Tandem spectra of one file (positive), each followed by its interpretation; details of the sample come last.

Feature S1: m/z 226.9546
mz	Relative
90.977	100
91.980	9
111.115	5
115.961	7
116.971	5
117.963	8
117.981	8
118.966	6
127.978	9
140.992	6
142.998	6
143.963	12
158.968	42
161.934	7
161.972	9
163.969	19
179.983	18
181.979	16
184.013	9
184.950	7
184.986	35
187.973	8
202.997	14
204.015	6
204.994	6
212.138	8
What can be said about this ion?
Likely inorganic or metal-containing ion. A better scan would help confirm this. Retention 818 s.

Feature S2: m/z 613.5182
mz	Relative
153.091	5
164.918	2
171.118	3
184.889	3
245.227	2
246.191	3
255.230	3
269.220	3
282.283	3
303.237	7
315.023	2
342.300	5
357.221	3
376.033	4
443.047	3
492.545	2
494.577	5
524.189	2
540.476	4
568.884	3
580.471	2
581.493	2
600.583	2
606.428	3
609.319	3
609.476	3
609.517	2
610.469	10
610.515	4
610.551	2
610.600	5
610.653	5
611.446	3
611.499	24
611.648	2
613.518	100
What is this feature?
Tentative composition C40H69O4+. A better scan would help confirm this. Retention 837 s.

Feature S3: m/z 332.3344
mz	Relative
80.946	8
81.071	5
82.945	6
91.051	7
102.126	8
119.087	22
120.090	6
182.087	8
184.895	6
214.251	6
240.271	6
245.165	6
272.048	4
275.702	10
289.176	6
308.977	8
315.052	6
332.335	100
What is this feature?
By mass alone: 102.126 C6H16N+, 81.071 C6H9+. Formula: undetermined. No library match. Retention 870 s.

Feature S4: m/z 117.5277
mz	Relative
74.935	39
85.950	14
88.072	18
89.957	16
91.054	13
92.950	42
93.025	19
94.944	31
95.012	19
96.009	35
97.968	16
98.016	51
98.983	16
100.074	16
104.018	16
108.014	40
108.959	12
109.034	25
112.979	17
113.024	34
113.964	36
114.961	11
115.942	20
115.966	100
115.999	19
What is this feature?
Formula: undetermined. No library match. Retention 899 s.

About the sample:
Organism or sample type: Mus musculus
MS platform: maXis
Preparation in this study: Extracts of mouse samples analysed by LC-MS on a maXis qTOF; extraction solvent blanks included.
Run details: model: MUP-uPA
Data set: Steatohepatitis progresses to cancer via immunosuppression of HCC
